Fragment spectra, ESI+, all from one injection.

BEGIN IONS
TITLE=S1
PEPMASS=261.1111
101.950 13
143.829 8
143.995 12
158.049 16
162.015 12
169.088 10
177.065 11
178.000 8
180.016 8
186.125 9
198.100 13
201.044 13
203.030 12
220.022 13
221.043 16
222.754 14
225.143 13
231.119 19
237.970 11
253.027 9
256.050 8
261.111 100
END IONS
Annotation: Tentative composition C13H18NaO4+. This ion alone may not settle the call. Much of the strong signal is not assigned to this ion. RT = 3.8 min

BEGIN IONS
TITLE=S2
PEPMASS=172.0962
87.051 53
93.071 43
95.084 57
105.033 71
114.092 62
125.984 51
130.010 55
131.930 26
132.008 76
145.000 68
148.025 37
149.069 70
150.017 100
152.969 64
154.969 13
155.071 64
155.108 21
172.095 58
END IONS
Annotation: By mass alone: 93.071 C7H9+. No confident formula. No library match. RT = 3.8 min

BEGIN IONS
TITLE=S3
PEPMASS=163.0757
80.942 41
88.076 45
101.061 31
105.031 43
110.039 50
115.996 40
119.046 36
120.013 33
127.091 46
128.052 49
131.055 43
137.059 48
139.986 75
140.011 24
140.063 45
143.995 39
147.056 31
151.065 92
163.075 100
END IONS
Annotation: Ion formula C10H11O2+; adduct and structure open. A better scan would help confirm this. Much of the strong signal is not assigned to this ion. RT = 3.9 min

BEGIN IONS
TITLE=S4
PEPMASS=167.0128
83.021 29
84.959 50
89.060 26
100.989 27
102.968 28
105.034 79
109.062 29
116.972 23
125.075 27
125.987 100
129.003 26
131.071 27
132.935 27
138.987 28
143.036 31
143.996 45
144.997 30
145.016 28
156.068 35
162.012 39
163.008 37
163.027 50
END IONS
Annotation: No confident formula. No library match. RT = 4.0 min

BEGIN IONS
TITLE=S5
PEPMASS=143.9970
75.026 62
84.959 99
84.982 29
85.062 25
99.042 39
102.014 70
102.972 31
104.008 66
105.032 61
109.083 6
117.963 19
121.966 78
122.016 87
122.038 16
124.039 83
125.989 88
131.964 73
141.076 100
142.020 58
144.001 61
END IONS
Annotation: Reads as inorganic or metal-containing ion. A better scan would help confirm this. RT = 4.0 min

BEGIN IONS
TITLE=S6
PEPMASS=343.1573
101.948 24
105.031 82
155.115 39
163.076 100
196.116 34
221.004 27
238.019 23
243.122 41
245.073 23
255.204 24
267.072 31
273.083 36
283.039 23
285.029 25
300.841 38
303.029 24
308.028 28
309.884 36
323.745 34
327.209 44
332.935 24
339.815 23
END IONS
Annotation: Ion formula C20H23O5+; adduct and structure open. A better scan would help confirm this. Much of the strong signal is not assigned to this ion. RT = 4.1 min

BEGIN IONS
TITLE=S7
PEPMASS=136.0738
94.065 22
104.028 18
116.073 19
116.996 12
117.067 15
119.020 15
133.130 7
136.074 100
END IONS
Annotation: Tentative composition C6H11NNaO+. This ion alone may not settle the call. RT = 4.1 min

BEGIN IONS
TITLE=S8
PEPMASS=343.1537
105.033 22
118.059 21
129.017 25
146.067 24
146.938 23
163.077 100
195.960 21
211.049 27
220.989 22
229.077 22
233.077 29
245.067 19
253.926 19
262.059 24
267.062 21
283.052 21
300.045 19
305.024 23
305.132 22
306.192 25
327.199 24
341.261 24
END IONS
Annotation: Ion formula C20H23O5+; adduct and structure open. A better scan would help confirm this. Much of the strong signal is not assigned to this ion. RT = 4.1 min

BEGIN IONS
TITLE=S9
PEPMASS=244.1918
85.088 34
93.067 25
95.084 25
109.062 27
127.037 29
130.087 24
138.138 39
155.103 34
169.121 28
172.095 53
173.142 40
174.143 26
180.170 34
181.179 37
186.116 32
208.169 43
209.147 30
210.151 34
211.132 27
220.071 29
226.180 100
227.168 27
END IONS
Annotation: Ion formula C13H26NO3+; adduct and structure open. Much of the strong signal is not assigned to this ion. RT = 4.2 min

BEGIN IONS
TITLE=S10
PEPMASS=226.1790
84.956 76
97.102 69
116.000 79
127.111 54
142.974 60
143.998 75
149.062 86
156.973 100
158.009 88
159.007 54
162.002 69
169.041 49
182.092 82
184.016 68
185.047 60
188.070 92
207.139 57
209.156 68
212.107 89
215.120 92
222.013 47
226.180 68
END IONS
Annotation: Tentative composition C13H24NO2+. A better scan would help confirm this. Much of the strong signal is not assigned to this ion. RT = 4.2 min

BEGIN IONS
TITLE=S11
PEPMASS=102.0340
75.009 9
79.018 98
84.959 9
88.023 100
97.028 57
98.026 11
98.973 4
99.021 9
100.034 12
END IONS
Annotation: By mass alone: 75.009 C2H3O3+. No confident formula. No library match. RT = 4.3 min

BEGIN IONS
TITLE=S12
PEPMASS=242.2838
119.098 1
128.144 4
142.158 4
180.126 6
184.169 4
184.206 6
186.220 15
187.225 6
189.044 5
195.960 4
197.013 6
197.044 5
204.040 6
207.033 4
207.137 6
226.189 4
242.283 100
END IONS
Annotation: Tentative composition C16H36N+. RT = 4.3 min

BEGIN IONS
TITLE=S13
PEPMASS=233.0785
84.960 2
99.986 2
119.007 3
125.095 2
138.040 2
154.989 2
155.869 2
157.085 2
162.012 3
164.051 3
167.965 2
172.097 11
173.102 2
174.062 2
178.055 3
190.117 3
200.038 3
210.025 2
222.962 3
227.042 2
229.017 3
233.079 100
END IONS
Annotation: Ion formula C11H14NaO4+; adduct and structure open. This ion alone may not settle the call. RT = 4.4 min

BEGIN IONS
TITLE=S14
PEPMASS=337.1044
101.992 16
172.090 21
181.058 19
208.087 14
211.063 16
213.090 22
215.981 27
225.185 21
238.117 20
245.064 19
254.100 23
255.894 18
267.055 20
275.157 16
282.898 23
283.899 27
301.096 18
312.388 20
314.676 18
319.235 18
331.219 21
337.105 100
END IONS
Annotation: Tentative composition C18H18NaO5+. This ion alone may not settle the call. Much of the strong signal is not assigned to this ion. RT = 4.4 min

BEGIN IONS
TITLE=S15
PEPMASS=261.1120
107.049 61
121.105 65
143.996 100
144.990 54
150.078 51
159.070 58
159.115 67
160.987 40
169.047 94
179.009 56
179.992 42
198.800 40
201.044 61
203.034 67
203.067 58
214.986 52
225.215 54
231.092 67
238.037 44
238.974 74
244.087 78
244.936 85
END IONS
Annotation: Tentative composition C13H18NaO4+. This ion alone may not settle the call. RT = 4.4 min

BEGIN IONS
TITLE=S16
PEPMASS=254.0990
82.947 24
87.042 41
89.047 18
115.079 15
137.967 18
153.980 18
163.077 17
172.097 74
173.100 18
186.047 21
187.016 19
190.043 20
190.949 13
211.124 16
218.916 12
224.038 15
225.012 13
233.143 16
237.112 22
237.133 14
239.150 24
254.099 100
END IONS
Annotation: Tentative composition C10H17NNaO5+. A better scan would help confirm this. Much of the strong signal is not assigned to this ion. RT = 4.4 min

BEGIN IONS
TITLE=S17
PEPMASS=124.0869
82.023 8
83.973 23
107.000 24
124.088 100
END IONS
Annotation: Tentative composition C6H10N3+. A better scan would help confirm this. RT = 4.4 min

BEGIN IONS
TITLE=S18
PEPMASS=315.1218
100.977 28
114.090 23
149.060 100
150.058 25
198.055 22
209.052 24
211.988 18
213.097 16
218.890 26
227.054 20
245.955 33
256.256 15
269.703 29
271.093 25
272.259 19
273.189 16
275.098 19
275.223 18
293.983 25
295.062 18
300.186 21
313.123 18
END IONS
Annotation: Tentative composition C18H19O5+. A better scan would help confirm this. Much of the strong signal is not assigned to this ion. RT = 4.5 min

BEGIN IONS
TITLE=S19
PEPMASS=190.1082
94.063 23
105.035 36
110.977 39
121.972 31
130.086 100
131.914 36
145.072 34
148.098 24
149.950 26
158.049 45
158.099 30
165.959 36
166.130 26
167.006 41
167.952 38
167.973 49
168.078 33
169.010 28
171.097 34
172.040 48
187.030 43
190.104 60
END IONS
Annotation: Precursor loses C2H2O to 148.098, C2H4O2 to 130.086. No confident formula. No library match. RT = 4.5 min

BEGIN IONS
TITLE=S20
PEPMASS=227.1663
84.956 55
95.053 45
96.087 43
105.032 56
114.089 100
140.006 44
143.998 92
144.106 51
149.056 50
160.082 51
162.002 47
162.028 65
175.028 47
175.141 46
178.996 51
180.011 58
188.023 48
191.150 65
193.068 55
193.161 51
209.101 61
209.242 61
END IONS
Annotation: Tentative composition C13H23O3+. A better scan would help confirm this. Much of the strong signal is not assigned to this ion. RT = 4.7 min

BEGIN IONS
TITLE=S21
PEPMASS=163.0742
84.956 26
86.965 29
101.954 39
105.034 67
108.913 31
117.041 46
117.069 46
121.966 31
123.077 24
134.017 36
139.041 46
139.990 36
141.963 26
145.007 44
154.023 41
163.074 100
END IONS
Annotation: Tentative composition C10H11O2+. A better scan would help confirm this. Much of the strong signal is not assigned to this ion. RT = 4.8 min

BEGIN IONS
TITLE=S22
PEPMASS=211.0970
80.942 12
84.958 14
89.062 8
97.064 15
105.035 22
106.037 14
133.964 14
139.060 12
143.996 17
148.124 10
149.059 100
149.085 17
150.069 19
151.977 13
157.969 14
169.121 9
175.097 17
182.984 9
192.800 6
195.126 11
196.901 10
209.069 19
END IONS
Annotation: Tentative composition C11H15O4+. RT = 4.8 min

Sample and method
Sample origin: Homo sapiens
MS platform: maXis (Bruker Daltonics maXis series)
Preparation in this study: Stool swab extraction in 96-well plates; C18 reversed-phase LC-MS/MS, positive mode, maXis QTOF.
Material: human stool
Study: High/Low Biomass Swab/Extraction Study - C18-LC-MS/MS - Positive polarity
